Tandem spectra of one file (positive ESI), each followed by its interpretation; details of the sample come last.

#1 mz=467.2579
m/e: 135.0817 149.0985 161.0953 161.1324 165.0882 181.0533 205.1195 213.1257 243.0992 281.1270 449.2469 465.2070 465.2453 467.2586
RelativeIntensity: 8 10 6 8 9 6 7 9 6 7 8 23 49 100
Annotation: Best ion formula, uncertain: C23H40NaO8+. This scan alone may not settle the call. Eluted at 3.6 min.

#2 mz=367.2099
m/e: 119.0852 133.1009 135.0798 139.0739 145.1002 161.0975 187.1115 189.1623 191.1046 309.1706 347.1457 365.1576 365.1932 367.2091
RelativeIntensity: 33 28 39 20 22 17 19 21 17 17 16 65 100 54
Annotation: Ion formula C20H31O6+; adduct and structure open. This scan alone may not settle the call. Eluted at 3.7 min.

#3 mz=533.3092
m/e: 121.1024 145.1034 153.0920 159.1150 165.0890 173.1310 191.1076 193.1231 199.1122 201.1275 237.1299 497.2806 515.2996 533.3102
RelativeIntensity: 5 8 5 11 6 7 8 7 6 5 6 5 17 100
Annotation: Best ion formula, uncertain: C30H45O8+. Eluted at 3.7 min.

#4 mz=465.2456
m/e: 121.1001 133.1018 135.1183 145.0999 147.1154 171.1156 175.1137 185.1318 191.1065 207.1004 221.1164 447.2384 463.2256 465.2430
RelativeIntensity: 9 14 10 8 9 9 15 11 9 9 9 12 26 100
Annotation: Best ion formula, uncertain: C23H38NaO8+. This scan alone may not settle the call. Eluted at 3.7 min.

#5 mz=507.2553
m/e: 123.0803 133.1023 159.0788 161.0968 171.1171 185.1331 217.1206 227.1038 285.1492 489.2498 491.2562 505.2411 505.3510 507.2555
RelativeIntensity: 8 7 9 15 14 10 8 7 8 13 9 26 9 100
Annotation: Best ion formula, uncertain: C25H40NaO9+. Eluted at 3.7 min.

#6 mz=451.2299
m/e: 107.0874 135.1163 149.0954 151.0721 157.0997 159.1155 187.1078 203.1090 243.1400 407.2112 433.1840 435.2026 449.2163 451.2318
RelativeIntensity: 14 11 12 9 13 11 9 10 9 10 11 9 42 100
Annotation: Best ion formula, uncertain: C24H35O8+. This scan alone may not settle the call. Eluted at 3.7 min.

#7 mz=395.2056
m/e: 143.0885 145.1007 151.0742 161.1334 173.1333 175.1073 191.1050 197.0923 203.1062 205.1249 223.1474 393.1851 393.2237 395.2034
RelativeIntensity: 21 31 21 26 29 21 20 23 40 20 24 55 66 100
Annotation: Fragments with one fitting formula: 145.1007 C11H13+. Eluted at 3.8 min.

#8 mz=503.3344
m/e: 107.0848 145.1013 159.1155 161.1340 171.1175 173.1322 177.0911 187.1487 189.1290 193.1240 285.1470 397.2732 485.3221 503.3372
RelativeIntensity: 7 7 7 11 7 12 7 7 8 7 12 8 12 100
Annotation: Ion formula C30H47O6+; adduct and structure open. This scan alone may not settle the call. Eluted at 3.8 min.

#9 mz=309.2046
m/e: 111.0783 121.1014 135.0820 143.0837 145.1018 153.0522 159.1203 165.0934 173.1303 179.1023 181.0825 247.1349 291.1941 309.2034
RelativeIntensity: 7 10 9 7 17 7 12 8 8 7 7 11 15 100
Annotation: Neutral losses: H2O to 291.1941. Fragments with one fitting formula: 121.1014 C9H13+. Eluted at 3.8 min.

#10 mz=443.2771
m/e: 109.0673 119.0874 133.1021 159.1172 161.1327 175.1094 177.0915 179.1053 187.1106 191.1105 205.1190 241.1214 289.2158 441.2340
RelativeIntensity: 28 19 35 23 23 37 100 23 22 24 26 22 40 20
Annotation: Ion formula C27H39O5+; adduct and structure open. This scan alone may not settle the call. Eluted at 3.8 min.

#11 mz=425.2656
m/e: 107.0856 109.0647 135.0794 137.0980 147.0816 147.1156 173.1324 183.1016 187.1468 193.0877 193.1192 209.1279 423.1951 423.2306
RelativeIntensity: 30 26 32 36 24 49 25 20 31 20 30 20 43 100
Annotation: Fragments with one fitting formula: 173.1324 C13H17+, 109.0647 C7H9O+, 107.0856 C8H11+. Eluted at 3.8 min.

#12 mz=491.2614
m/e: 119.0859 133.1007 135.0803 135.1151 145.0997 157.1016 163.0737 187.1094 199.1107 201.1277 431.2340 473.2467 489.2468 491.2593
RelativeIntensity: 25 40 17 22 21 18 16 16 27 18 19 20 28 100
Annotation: Best ion formula, uncertain: C25H40NaO8+. This scan alone may not settle the call. Confidence 0.80. Eluted at 3.9 min.
Peak formulas, by exact mass: 119.0859: C9H11+; 133.1007: C10H13+; 135.0803: C9H11O+; 157.1016: C12H13+; 163.0737: C8H12NaO2+; 187.1094: C11H16NaO+; 199.1107: C14H15O+; 201.1277: C14H17O+; 491.2593: C25H40NaO8+ precursor

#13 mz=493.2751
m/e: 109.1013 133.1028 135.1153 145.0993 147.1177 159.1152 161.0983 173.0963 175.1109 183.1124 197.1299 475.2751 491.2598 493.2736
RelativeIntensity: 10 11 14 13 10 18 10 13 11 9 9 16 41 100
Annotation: Fragments with one fitting formula: 109.1013 C8H13+. Eluted at 3.9 min.

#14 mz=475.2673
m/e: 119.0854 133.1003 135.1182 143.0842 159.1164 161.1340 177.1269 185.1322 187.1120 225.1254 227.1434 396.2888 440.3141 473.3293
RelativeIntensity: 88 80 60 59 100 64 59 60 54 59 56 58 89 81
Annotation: Best ion formula, uncertain: C27H39O7+. Eluted at 4.0 min.

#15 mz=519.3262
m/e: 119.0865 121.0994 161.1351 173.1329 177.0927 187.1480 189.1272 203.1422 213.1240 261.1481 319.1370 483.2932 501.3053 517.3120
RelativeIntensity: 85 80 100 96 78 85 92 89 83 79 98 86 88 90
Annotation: Best ion formula, uncertain: C28H48NaO7+. This scan alone may not settle the call. Confidence 0.75. Eluted at 4.0 min.
Peak formulas, by exact mass: 173.1329: C13H17+; 187.1480: C14H19+; 189.1272: C13H17O+; 203.1422: C14H19O+; 213.1240: C13H18NaO+; 261.1481: C16H21O3+

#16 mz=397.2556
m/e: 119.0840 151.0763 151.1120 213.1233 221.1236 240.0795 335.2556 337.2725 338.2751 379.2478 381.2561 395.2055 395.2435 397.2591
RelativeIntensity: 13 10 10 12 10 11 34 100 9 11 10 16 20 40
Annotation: Best ion formula, uncertain: C22H37O6+. This scan alone may not settle the call. Confidence 0.54. Eluted at 4.0 min.
Peak formulas, by exact mass: 151.1120: C10H15O+; 379.2478: C22H35O5+ (loss of H2O); 397.2591: C22H37O6+ precursor

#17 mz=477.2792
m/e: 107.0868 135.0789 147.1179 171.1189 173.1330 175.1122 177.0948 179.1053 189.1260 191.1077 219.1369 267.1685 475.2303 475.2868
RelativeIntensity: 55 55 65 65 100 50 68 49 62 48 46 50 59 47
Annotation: Best ion formula, uncertain: C25H42NaO7+. This scan alone may not settle the call. Eluted at 4.1 min.

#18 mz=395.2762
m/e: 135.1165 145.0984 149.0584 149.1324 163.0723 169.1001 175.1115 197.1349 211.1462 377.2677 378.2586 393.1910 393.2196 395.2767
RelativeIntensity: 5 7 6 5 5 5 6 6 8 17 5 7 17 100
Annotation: Likely formula C21H40O5 ([M+Na]+, ion C21H40NaO5+). This ion alone may not settle the call. Confidence 0.88. Eluted at 4.1 min.
Peak formulas, by exact mass: 135.1165: C10H15+; 149.1324: C11H17+; 163.0723: C8H12NaO2+; 169.1001: C13H13+; 175.1115: C12H15O+; 377.2677: C21H38NaO4+ (loss of H2O); 395.2767: C21H40NaO5+ precursor

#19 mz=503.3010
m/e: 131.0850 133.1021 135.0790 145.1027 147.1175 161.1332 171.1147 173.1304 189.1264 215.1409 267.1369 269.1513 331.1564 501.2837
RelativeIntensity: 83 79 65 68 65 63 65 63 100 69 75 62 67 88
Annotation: Best ion formula, uncertain: C30H39N4O3+. Confidence 0.58. Eluted at 4.1 min.
Peak formulas, by exact mass: 131.0850: C10H11+; 135.0790: C7H9N3+•; 147.1175: C11H15+; 161.1332: C12H17+; 189.1264: C13H17O+; 215.1409: C13H17N3+•; 267.1369: C18H19O2+; 269.1513: C16H19N3O+•

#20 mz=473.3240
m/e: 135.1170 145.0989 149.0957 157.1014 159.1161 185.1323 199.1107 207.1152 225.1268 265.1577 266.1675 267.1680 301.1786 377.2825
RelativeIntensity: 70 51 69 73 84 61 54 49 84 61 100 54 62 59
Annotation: Best ion formula, uncertain: C29H45O5+. Confidence 0.58. Eluted at 4.1 min.
Possible structures for C29H44O5 [M+H]+ (probability): Hecogenin acetate, CC(=O)OC1CCC2(C)C(CCC3C2CC(=O)C2(C)C3CC3OC4(CCC(C)CO4)C(C)C32)C1 (0.09); CC(=O)OC1CCC2(C)C(CCC3C2CC(=O)C2(C)C3CC3OC4(CCC(C)(C)O4)C(C)C32)C1 (0.03); none of these (0.88)
Peak formulas, by exact mass: 135.1170: C10H15+; 149.0957: C10H13O+; 157.1014: C12H13+; 159.1161: C12H15+; 185.1323: C14H17+; 199.1107: C14H15O+; 225.1268: C16H17O+; 266.1675: C19H22O+•; 301.1786: C19H25O3+; 377.2825: C27H37O+ (loss of C2H8O4)

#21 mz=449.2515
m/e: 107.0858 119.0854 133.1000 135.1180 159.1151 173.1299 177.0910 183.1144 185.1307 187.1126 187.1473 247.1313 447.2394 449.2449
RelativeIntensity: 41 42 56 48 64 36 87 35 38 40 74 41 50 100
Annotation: Fragments with one fitting formula: 119.0854 C9H11+, 107.0858 C8H11+. Eluted at 4.2 min.

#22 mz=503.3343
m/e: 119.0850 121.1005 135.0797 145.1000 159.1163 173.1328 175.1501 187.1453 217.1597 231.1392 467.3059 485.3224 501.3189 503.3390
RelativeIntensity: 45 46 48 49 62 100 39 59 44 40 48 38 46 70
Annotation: Best ion formula, uncertain: C30H47O6+. This scan alone may not settle the call. Eluted at 4.2 min.

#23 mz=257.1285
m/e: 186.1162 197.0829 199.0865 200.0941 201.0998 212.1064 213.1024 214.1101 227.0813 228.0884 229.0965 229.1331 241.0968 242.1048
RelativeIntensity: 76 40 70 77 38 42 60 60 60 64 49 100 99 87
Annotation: Best ion formula, uncertain: C15H17N2O2+. Confidence 0.82. Eluted at 4.3 min.
Peak formulas, by exact mass: 197.0829: C13H11NO+•; 199.0865: C12H11N2O+ (loss of C3H6O); 200.0941: C12H12N2O+•; 212.1064: C14H14NO+ (loss of CH3NO); 213.1024: C13H13N2O+ (loss of C2H4O); 214.1101: C13H14N2O+•; 227.0813: C13H11N2O2+ (loss of C2H6); 228.0884: C13H12N2O2+•; 229.0965: C13H13N2O2+ (loss of C2H4); 229.1331: C14H17N2O+ (loss of CO); 241.0968: C14H13N2O2+ (loss of CH4); 242.1048: C14H14N2O2+•

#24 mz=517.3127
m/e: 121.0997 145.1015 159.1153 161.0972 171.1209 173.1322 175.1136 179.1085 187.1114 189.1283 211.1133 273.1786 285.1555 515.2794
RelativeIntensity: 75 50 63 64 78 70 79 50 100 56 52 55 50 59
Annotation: Best ion formula, uncertain: C30H45O7+. This scan alone may not settle the call. Eluted at 4.3 min.

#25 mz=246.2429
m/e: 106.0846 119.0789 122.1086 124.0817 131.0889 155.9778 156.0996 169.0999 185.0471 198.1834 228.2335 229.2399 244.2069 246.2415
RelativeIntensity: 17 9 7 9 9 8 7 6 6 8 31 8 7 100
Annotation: Best ion formula, uncertain: C14H32NO2+. Eluted at 4.3 min.

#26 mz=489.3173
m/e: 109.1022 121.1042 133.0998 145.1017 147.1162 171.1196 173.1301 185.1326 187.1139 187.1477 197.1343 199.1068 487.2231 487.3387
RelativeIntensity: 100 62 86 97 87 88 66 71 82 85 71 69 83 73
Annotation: Best ion formula, uncertain: C27H46NaO6+. Eluted at 4.3 min.

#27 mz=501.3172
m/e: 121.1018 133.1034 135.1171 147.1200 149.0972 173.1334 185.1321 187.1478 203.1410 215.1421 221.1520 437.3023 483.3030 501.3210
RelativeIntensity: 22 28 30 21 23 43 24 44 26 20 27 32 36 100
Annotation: Best ion formula, uncertain: C28H46NaO6+. Confidence 0.51. Eluted at 4.3 min.
Peak formulas, by exact mass: 121.1018: C9H13+; 135.1171: C10H15+; 185.1321: C14H17+; 187.1478: C14H19+; 203.1410: C12H20NaO+; 215.1421: C15H19O+; 221.1520: C12H22NaO2+; 437.3023: C27H42NaO3+ (loss of CH2O2 + H2O); 501.3210: C28H46NaO6+ precursor

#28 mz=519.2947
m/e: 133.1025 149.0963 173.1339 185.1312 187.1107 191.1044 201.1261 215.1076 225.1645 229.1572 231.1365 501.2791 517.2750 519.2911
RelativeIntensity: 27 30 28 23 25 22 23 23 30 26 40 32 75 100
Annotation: Fragments with one fitting formula: 149.0963 C10H13O+. Eluted at 4.5 min.

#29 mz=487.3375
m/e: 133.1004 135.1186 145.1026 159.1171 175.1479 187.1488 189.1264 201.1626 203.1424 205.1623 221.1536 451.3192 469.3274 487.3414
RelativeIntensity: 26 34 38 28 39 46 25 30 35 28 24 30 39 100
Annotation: Best ion formula, uncertain: C30H47O5+. Confidence 0.89. Eluted at 4.5 min.
Peak formulas, by exact mass: 133.1004: C10H13+; 159.1171: C12H15+; 175.1479: C13H19+; 187.1488: C14H19+; 189.1264: C13H17O+; 201.1626: C15H21+; 203.1424: C14H19O+; 221.1536: C14H21O2+; 451.3192: C30H43O3+ (loss of 2 H2O); 487.3414: C30H47O5+ precursor

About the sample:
Species: Atta texana
Mass spectrometer: maXis
Study design: A laboratory Atta texana fungus garden fed maple leaves was deconstructed into maple leaves, four fungus garden layers (A to D, top to bottom) and three trash locations (top, middle, bottom). Extracts were profiled by LC-MS/MS to map how molecules change as plant material passes through the garden.
Sample: extract: dichloromethane-methanol (2:1); material: fungus garden; setting: fungus garden layer D; method: C18 reversed phase LC, maXis Q-TOF, ESI positive
Project: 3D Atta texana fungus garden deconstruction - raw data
